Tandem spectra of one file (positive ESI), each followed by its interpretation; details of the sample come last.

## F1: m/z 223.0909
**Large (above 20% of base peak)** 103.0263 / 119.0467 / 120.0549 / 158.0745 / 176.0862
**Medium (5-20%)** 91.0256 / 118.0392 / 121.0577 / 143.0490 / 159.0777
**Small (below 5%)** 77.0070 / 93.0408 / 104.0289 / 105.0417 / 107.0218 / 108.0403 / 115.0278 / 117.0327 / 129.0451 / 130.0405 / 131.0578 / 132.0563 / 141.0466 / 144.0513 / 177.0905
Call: Formula: undetermined. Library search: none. RT = 0.7 min

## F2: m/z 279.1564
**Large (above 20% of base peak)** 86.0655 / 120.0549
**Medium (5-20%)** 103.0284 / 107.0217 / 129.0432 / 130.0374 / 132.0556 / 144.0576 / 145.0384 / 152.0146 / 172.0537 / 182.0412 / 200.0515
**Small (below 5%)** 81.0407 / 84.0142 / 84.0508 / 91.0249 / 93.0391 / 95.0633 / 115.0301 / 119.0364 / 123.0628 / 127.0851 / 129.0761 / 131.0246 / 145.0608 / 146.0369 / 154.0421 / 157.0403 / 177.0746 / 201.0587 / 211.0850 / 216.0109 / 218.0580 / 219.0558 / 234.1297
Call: By mass alone: 132.0556 C7H6N3+, 120.0549 C6H6N3+. Formula: undetermined. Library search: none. RT = 2.7 min

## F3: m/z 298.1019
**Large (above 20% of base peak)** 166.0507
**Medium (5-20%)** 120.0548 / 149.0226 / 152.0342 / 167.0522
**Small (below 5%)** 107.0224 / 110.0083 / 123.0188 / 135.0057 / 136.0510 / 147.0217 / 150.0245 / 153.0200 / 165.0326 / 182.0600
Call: By mass alone: 120.0548 C6H6N3+. Tentative formulas, best first: C10H17N3NaO6+, score 0.10. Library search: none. RT = 0.5 min

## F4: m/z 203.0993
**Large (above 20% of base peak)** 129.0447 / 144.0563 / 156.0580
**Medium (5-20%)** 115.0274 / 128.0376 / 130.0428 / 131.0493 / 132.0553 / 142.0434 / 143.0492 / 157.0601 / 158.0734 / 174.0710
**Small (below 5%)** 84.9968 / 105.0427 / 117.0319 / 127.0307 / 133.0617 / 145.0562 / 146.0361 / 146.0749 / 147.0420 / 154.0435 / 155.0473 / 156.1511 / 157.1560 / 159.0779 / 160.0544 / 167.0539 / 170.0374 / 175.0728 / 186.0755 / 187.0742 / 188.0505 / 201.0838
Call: Formula: undetermined. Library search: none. RT = 2.3 min

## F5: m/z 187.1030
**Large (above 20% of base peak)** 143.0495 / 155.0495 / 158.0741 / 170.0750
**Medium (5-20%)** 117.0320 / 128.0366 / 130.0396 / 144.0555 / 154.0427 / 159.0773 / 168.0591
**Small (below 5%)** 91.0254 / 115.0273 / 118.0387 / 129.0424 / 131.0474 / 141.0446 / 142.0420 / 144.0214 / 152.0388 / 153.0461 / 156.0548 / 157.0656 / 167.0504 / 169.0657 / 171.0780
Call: Mass differences fit NH3 to 170.0750. Formula: undetermined. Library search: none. RT = 2.6 min

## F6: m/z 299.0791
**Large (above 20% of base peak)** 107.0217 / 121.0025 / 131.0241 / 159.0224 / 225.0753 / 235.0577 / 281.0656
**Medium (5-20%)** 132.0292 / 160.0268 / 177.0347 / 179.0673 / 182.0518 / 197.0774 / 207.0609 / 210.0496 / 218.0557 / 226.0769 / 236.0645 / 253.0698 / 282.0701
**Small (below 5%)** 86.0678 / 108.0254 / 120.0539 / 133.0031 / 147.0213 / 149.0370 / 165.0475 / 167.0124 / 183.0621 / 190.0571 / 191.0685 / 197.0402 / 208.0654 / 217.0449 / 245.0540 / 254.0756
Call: Tentative formulas, best first: C14H11N4O4+, score 0.11. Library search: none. RT = 1.8 min

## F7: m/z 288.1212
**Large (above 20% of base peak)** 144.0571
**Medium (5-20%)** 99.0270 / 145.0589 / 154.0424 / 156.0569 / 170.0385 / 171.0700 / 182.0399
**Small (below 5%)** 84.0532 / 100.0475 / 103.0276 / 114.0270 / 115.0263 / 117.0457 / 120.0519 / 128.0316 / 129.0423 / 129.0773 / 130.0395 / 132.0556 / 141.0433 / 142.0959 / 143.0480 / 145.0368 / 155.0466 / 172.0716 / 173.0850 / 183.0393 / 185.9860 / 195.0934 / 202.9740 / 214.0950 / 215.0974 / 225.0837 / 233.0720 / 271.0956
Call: Tentative formulas, best first: C9H23NO7P+, score 0.29. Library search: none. RT = 1.9 min

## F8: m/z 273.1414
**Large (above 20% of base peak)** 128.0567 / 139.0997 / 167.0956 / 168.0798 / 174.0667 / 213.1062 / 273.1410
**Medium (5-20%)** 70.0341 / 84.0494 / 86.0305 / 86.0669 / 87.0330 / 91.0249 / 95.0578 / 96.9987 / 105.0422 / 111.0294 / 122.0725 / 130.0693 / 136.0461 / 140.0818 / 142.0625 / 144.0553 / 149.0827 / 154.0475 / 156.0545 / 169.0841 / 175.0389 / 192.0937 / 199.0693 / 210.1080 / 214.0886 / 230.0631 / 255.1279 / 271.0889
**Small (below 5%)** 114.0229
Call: By mass alone: 140.0818 C6H10N3O+. Formula: undetermined. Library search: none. RT = 1.6 min

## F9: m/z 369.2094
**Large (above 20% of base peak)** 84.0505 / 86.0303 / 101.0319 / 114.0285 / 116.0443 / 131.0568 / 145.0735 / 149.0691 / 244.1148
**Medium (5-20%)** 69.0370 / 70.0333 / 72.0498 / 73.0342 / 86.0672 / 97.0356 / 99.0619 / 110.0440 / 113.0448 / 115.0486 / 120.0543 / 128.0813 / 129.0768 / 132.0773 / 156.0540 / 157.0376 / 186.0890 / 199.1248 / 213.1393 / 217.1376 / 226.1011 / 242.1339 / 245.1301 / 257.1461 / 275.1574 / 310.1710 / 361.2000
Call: By mass alone: 128.0813 C5H10N3O+. Formula: undetermined. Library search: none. RT = 2.5 min

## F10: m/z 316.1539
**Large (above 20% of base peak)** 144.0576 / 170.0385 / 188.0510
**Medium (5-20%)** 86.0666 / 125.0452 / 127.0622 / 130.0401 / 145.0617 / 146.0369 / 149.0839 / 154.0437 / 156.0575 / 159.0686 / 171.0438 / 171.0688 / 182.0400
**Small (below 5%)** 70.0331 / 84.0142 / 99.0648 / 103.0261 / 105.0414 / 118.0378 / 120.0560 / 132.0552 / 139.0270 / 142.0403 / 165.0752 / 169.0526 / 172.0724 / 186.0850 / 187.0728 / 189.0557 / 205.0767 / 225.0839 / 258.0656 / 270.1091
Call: Best ion formula, uncertain: C18H22NO4+. A better scan would help confirm this. RT = 2.8 min

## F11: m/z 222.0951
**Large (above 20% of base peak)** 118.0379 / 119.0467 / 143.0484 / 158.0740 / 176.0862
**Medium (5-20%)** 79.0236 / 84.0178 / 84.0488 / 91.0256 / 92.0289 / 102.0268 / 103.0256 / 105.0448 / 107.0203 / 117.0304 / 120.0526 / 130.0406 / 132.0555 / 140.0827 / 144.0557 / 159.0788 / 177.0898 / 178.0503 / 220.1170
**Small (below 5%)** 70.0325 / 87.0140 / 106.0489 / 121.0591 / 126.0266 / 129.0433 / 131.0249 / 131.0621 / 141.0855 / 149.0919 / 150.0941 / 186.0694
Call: Formula: undetermined. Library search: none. RT = 0.8 min

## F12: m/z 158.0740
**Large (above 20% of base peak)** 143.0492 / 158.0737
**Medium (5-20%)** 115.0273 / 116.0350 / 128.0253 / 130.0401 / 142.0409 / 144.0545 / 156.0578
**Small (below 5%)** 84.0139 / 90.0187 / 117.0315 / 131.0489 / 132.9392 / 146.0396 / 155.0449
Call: Tentative formulas, best first: C8H13ClN+, score 0.12. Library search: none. RT = 2.6 min

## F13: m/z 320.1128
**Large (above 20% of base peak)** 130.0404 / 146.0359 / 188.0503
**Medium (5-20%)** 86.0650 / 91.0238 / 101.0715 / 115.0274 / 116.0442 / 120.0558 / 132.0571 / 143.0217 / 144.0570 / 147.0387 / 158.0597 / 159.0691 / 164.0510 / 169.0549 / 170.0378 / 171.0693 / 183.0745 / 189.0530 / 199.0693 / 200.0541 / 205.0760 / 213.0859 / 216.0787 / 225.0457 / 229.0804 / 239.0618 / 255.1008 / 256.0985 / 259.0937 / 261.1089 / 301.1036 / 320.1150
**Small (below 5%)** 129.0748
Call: Mass differences fit C6H10O5 to 158.0597. By mass alone: 101.0715 C4H9N2O+. Formula: undetermined. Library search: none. RT = 1.9 min

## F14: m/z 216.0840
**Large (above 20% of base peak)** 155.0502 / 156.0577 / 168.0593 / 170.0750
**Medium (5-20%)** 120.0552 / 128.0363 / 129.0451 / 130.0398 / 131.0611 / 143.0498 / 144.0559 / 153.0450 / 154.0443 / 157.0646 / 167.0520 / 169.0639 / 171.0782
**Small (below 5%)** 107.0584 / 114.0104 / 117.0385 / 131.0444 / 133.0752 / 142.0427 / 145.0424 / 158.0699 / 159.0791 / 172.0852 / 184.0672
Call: By mass alone: 120.0552 C6H6N3+. Formula: undetermined. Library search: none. RT = 2.7 min

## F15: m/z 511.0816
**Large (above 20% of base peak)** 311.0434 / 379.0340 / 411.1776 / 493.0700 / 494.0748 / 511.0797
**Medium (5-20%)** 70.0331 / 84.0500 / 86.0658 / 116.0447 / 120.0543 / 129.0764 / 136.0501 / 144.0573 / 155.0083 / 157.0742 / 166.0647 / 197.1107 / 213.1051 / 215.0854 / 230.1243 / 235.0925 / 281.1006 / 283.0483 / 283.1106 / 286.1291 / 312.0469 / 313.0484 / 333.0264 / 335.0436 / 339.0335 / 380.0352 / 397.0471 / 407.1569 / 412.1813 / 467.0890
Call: Mass differences fit H2O to 493.0700, CO2 to 467.0890. Formula: undetermined. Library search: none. RT = 2.8 min

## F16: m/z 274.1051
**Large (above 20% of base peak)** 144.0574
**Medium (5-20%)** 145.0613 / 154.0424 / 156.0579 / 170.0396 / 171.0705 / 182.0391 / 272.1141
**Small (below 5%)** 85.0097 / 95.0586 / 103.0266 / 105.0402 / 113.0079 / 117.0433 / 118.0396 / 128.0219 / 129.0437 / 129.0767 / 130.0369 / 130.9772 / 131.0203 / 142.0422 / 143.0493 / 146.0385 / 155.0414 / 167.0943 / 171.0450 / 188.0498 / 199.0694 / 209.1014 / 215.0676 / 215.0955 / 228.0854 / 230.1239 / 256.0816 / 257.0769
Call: Tentative formulas, best first: C11H20N3OS2+, score 0.40; C10H16N3O6+, score 0.08. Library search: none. RT = 1.9 min

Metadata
Organism listed for the study: Several mushrooms species
Mass spectrometer: impact HD
This injection: material: mushroom fruiting body tissue; extract: methanol; setting: wild collected, mushroom festival, rural
Title: Mount Pisgah Mushrooms 2019 Samples
MassIVE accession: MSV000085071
